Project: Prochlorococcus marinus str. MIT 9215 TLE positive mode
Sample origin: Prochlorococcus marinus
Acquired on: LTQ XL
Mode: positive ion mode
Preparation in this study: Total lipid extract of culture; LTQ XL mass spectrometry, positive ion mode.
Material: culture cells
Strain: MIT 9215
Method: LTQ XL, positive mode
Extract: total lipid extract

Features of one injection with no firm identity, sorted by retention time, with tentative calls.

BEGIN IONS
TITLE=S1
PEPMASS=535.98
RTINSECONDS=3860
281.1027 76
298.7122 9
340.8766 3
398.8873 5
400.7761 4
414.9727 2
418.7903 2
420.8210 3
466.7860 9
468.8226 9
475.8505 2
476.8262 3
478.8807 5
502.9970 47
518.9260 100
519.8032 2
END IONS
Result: Reads as inorganic or metal-containing ion.

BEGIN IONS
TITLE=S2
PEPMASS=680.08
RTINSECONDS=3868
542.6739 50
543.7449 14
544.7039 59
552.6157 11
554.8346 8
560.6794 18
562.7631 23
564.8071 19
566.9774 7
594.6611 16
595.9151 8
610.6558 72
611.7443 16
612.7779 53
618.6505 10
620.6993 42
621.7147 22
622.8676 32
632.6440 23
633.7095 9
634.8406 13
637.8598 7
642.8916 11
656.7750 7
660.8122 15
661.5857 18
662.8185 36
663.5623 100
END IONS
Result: Reads as inorganic or metal-containing ion.

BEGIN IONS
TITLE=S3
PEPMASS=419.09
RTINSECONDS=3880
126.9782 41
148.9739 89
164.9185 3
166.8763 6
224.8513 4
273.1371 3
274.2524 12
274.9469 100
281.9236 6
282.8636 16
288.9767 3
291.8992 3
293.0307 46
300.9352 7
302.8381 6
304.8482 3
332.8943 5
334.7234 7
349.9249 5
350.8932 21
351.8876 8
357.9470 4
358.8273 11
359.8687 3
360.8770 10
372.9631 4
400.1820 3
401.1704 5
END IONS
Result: Reads as inorganic or metal-containing ion.

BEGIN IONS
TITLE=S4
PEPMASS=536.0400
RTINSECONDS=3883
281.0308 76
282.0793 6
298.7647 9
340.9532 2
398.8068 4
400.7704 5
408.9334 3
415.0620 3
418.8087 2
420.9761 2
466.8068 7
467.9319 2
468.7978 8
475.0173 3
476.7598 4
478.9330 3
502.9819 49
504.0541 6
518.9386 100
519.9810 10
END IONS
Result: Reads as inorganic or metal-containing ion.

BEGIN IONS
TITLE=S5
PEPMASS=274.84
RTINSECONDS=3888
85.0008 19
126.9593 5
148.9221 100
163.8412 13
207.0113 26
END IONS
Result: Reads as inorganic or metal-containing ion.

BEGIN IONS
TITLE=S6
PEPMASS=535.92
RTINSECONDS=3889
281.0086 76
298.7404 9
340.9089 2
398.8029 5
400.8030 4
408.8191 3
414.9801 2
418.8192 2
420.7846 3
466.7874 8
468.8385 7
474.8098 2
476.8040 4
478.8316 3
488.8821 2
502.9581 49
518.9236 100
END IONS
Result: Reads as inorganic or metal-containing ion.

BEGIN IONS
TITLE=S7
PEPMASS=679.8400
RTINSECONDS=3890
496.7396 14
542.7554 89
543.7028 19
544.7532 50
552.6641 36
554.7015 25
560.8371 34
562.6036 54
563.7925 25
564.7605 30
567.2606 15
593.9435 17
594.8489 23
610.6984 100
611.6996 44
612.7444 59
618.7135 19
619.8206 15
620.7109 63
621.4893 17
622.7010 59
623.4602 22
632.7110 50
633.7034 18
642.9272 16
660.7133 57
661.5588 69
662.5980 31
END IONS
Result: Reads as inorganic or metal-containing ion.

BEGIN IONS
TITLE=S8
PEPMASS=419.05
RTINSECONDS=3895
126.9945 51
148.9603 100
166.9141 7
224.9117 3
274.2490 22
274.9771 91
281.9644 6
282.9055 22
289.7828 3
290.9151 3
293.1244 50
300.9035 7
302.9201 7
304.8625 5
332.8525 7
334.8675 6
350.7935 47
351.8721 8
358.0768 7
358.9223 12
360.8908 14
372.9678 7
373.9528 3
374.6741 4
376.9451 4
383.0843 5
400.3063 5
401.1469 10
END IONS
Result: Reads as inorganic or metal-containing ion.

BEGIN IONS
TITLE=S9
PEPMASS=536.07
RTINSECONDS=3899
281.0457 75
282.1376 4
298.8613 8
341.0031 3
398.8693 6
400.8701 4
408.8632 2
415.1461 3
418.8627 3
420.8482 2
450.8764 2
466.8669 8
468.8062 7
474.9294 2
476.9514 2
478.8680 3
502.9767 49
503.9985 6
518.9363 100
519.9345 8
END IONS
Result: Reads as inorganic or metal-containing ion.
